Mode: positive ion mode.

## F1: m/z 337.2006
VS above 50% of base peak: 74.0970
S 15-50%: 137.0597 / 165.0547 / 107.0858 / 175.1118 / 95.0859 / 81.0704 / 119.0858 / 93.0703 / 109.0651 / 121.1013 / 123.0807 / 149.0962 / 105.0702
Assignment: Best ion formula, uncertain: C19H29O5+. (p = 0.54). tR 288 s.
Peak assignments: 175.1118 = C12H15O+ | 165.0547 = C9H9O3+ | 137.0597 = C8H9O2+ | 119.0858 = C9H11+ | 109.0651 = C7H9O+ | 107.0858 = C8H11+ | 105.0702 = C8H9+ | 95.0859 = C7H11+ | 93.0703 = C7H9+ | 81.0704 = C6H9+

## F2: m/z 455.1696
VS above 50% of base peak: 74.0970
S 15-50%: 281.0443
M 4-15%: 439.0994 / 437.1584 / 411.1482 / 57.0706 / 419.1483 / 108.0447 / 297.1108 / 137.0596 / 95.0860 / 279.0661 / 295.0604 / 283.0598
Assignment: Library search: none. No formula scored well. By mass alone: 108.0447 C6H6NO+, 95.0860 C7H11+, 74.0970 C4H12N+. tR 289 s.

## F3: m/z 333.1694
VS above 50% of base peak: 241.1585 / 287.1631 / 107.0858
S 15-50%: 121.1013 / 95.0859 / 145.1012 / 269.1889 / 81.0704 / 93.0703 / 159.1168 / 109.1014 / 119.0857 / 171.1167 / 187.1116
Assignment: Ion C19H25O5+, likely [M+H]+ of C19H24O5; structure open. (p = 0.83). tR 290 s.
Peak assignments: 241.1585 = C17H21O+ | 187.1116 = C13H15O+ | 171.1167 = C13H15+ | 119.0857 = C9H11+ | 109.1014 = C8H13+ | 107.0858 = C8H11+ | 95.0859 = C7H11+ | 93.0703 = C7H9+ | 81.0704 = C6H9+
Ranked candidates for C19H24O5 [M+H]+: 0.08 Gibberellin A4, C=C1CC23CC1CCC2C12CCC(O)C(C)(C(=O)O1)C2C3C(=O)O | 0.04 CC12CCCC3(COC1=O)C2C(=O)C(O)C12CC(=O)C(CCC13)C2 | 0.03 CC12CCCC3(COC1=O)C2C(C(=O)O)C12CC(=O)C(CCC13)C2 | 0.03 Gibberellin A61, C=C1CC23CC1CCC2C12OC(=O)C(C)(CCC1O)C2C3C(=O)O | 0.82 not listed

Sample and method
Source given for the study: environmental samples
MS platform: Q Exactive HF
Preparation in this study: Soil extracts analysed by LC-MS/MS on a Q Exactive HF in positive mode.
Sample metadata: material: forest soil; method: positive mode LC-MS/MS, Q Exactive HF; setting: forest
Title: Tuebingen Forest Soil Meta-Metabolome
